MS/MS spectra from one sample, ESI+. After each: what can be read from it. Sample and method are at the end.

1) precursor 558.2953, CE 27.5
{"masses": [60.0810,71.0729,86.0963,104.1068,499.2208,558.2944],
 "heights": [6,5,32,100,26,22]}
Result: Neutral losses: C3H9N to 499.2208. Tentatively the lipid LPC 18:2 (C26H50NO7P, [M+K]+). Estimated probability 0.58.

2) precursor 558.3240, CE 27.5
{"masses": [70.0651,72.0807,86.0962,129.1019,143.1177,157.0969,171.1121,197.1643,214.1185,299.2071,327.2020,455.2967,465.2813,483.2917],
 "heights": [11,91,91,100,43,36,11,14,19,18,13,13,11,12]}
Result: Neutral losses: C2H5NO2 to 483.2917. Small ions: 157.0969 C7H13N2O2+, 143.1177 C7H15N2O+, 129.1019 C6H13N2O+, 86.0962 C5H12N+, 72.0807 C4H10N+, 70.0651 C4H8N+. Commonly read as 86.0962 (leucine or isoleucine immonium), though other structures fit. No formula scored well. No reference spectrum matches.

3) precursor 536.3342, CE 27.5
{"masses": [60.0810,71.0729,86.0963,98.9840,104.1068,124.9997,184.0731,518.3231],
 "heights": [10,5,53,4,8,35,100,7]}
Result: Likely formula C26H50NO8P ([M+H]+, ion C26H51NO8P+). Estimated probability 0.98.

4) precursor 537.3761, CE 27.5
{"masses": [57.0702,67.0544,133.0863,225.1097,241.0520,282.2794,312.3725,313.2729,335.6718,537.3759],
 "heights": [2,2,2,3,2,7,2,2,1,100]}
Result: Small ions: 67.0544 C5H7+, 57.0702 C4H9+. No formula scored well. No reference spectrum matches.

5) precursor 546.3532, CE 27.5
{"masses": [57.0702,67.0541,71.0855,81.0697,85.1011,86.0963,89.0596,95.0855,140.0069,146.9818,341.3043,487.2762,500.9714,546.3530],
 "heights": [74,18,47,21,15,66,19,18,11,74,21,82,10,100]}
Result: Composition C26H54NNaO7P+; not identified further. Estimated probability 1.00.

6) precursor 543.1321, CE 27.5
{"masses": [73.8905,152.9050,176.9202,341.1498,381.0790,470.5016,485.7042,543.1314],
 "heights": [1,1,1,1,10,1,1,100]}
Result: Neutral losses: C6H10O5 to 381.0790. Best ion formula, uncertain: C21H28NaO15+. Estimated probability 0.71.

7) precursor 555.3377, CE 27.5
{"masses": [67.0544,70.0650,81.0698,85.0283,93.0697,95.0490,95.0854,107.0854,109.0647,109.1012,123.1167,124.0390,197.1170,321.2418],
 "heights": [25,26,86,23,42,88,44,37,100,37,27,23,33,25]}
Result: Small ions: 123.1167 C9H15+, 109.1012 C8H13+, 109.0647 C7H9O+, 107.0854 C8H11+, 95.0854 C7H11+, 95.0490 C6H7O+, 93.0697 C7H9+, 81.0698 C6H9+. Candidate ion formulas, none certain: C27H47N4O8+, score 0.10. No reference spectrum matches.

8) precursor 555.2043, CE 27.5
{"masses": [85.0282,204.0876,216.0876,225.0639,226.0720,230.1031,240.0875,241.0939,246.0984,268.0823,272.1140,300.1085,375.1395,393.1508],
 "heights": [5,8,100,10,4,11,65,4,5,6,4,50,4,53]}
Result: Neutral losses: C6H10O5 to 393.1508. No formula scored well. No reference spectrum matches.

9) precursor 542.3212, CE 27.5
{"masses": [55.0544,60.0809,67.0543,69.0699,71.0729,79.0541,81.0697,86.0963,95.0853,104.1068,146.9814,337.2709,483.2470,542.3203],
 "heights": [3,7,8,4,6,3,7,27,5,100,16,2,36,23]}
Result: Neutral losses: C3H9N to 483.2470. Likely formula C26H50NO7P ([M+Na]+, ion C26H50NNaO7P+). Estimated probability 0.97.

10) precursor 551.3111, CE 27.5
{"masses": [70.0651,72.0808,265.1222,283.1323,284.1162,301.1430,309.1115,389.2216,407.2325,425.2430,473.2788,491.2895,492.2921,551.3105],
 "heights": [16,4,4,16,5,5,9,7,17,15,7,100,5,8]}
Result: Neutral losses: C2H4O2 to 491.2895. Best ion formula, uncertain: C32H43N2O6+. Estimated probability 0.65.

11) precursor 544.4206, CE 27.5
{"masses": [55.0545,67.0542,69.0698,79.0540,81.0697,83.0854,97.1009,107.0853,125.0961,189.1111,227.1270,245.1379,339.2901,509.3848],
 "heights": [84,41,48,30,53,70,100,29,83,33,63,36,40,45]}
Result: Best ion formula, uncertain: C30H58NO7+.

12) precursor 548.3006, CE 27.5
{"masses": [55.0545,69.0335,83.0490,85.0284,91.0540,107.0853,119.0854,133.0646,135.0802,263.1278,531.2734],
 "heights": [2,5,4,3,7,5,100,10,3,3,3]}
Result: Small ions: 119.0854 C9H11+, 91.0540 C7H7+. Candidate ion formulas, none certain: C33H42NO6+, score 0.90. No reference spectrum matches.

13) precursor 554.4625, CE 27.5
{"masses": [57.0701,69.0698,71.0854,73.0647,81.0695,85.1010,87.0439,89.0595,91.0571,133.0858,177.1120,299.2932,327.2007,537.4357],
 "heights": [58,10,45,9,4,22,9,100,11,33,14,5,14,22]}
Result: Neutral losses: NH3 to 537.4357. [M+NH4]+ of C29H60O8; a weak lead is CCCCCCCCCCCCCCCOCCOCCOCCOCCOCCOCCOCCO or something close to it. Estimated probability 0.63.
Structure candidates for C29H60O8 [M+NH4]+, most likely first: CCCCCCCCCCCCCCCOCCOCCOCCOCCOCCOCCOCCO (0.63); other (0.37)

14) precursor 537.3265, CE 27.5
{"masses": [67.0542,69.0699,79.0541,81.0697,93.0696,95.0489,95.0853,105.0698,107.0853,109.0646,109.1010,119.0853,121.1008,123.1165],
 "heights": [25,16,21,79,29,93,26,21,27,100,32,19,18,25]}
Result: Small ions: 109.1010 C8H13+, 109.0646 C7H9O+, 107.0853 C8H11+, 95.0853 C7H11+, 95.0489 C6H7O+, 93.0696 C7H9+, 81.0697 C6H9+, 67.0542 C5H7+. No formula scored well. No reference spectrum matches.

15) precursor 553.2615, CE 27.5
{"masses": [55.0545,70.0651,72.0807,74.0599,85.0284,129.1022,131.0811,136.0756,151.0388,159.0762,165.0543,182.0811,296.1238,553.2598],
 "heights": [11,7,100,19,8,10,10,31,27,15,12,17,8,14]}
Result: Small ions: 159.0762 C6H11N2O3+, 136.0756 C8H10NO+, 131.0811 C5H11N2O2+, 129.1022 C6H13N2O+, 85.0284 C4H5O2+, 74.0599 C3H8NO+, 72.0807 C4H10N+, 55.0545 C4H7+. Commonly read as 136.0756 (tyrosine immonium), though other structures fit. Candidate ion formulas, none certain: C24H37N6O9+, score 0.57. The first would be C24H36N6O9 as [M+H]+. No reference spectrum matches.

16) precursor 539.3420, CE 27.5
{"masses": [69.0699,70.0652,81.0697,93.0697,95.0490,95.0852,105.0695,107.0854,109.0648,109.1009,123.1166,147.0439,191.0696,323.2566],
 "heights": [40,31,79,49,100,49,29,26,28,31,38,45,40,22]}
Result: Small ions: 123.1166 C9H15+, 109.1009 C8H13+, 95.0852 C7H11+, 95.0490 C6H7O+, 93.0697 C7H9+, 81.0697 C6H9+, 70.0652 C4H8N+, 69.0699 C5H9+. Commonly read as 70.0652 (proline immonium), though other structures fit. No formula scored well. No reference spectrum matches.

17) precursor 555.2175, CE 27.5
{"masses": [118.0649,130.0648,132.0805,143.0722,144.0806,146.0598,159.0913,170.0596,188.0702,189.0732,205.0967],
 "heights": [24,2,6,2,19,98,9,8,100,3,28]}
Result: Small ions: 159.0913 C10H11N2+, 144.0806 C10H10N+, 132.0805 C9H10N+, 118.0649 C8H8N+. Candidate ion formulas, none certain: C25H35N2O12+, score 0.24. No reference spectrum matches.

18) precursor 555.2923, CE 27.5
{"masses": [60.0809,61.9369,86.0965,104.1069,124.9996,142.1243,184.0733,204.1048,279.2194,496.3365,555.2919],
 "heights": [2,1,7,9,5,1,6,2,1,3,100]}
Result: Small ions: 104.1069 C5H14NO+, 86.0965 C5H12N+, 60.0809 C3H10N+. Commonly read as 104.1069 (choline), though other structures fit. No formula scored well. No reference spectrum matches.

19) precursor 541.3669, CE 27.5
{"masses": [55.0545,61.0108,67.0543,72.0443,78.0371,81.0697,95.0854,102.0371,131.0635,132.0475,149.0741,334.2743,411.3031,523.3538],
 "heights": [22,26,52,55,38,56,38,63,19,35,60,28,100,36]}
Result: Likely formula C29H52N2O5S ([M+H]+, ion C29H53N2O5S+). Class: Fatty Acyls. Estimated probability 0.88.
Structure candidates for C29H52N2O5S [M+H]+, most likely first: CCCCCC=CCC=CCCCCCCCC(=O)SCCNC(=O)CCNC(=O)C(O)C(C)(C)CO (in silico) (0.21); other (0.79)

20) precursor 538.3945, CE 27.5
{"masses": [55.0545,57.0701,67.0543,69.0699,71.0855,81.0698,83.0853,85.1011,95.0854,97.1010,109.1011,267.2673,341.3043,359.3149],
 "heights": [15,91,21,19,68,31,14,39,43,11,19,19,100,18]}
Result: Likely the lipid MGMG 18:0 (C27H52O9, [M+NH4]+). Estimated probability 0.82.

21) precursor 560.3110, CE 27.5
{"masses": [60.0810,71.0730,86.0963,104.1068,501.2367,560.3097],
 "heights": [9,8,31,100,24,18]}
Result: Neutral losses: C3H9N to 501.2367. Likely the lipid LPC 18:1 (C26H52NO7P, [M+K]+). Estimated probability 0.89.

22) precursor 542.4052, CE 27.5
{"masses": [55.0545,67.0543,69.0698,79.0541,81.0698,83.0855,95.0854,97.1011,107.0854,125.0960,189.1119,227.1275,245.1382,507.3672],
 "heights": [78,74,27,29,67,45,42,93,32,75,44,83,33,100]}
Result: Neutral losses: H2O + NH3 to 507.3672. Best ion formula, uncertain: C30H56NO7+.

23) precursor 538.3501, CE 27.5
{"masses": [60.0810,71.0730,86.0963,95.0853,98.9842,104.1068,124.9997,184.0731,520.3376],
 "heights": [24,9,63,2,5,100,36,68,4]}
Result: Likely the lipid LPC 18:1;O (C26H52NO8P, [M+H]+). Estimated probability 0.89.

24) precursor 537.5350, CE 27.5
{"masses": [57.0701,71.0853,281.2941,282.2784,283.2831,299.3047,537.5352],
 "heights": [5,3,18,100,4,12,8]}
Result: Likely N-[2-(hexadecanoylamino)ethyl]hexadecanamide, CCCCCCCCCCCCCCCC(=O)NCCNC(=O)CCCCCCCCCCCCCCC or a close isomer (C34H68N2O2, [M+H]+). Class: Fatty Acyls. Estimated probability 0.72.
Structure candidates for C34H68N2O2 [M+H]+, most likely first: N-[2-(hexadecanoylamino)ethyl]hexadecanamide, CCCCCCCCCCCCCCCC(=O)NCCNC(=O)CCCCCCCCCCCCCCC (0.72); 2-hexyl-N-[2-(2-hexyldecanoylamino)ethyl]decanamide, CCCCCCCCC(CCCCCC)C(=O)NCCNC(=O)C(CCCCCC)CCCCCCCC (0.04); other (0.24)

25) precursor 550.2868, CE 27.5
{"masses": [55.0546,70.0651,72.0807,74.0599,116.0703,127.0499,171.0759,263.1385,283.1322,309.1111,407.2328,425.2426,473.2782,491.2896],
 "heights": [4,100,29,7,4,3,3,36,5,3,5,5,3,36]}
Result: Small ions: 74.0599 C3H8NO+, 72.0807 C4H10N+, 70.0651 C4H8N+. Commonly read as 70.0651 (proline immonium), though other structures fit. No formula scored well. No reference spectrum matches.

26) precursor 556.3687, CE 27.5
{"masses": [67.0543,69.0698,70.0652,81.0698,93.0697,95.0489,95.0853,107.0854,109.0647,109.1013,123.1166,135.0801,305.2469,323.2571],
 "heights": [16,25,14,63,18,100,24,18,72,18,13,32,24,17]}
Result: Small ions: 135.0801 C9H11O+, 109.1013 C8H13+, 109.0647 C7H9O+, 107.0854 C8H11+, 95.0853 C7H11+, 95.0489 C6H7O+, 81.0698 C6H9+, 69.0698 C5H9+. Candidate ion formulas, none certain: C26H54NO11+, score 0.67. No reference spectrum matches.

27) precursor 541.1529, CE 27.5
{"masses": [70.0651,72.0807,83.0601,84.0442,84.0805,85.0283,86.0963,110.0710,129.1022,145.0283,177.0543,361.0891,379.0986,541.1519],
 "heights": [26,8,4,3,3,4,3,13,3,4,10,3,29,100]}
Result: Neutral losses: C6H10O5 to 379.0986, C6H12O6 to 361.0891. Small ions: 129.1022 C6H13N2O+, 110.0710 C5H8N3+, 85.0283 C4H5O2+, 84.0805 C5H10N+, 84.0442 C4H6NO+, 83.0601 C4H7N2+, 72.0807 C4H10N+, 70.0651 C4H8N+. Commonly read as 110.0710 (histidine immonium), 70.0651 (proline immonium), though other structures fit. No formula scored well. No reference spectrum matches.

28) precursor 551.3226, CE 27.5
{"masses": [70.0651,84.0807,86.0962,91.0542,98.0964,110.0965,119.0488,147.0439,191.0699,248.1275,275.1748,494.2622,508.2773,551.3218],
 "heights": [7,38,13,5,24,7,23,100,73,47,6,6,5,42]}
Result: Best ion formula, uncertain: C31H43N4O5+. Estimated probability 0.60.

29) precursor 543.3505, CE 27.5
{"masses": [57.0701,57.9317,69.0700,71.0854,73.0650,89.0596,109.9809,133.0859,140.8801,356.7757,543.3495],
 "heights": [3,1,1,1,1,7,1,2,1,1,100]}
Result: Small ions: 133.0859 C6H13O3+, 89.0596 C4H9O2+, 73.0650 C4H9O+, 71.0854 C5H11+, 69.0700 C5H9+, 57.0701 C4H9+. Commonly read as 133.0859 (polyethylene glycol unit), 89.0596 (polyethylene glycol unit), though other structures fit. Candidate ion formulas, none certain: C27H52NaO9+, score 0.55. The first would be C27H52O9 as [M+Na]+. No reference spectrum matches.

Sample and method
Source given for the study: Triticum aestivum
MS platform: Q Exactive
Project: Reference metabolome of Triticum aestivum, several tissues, redundant spectra removed
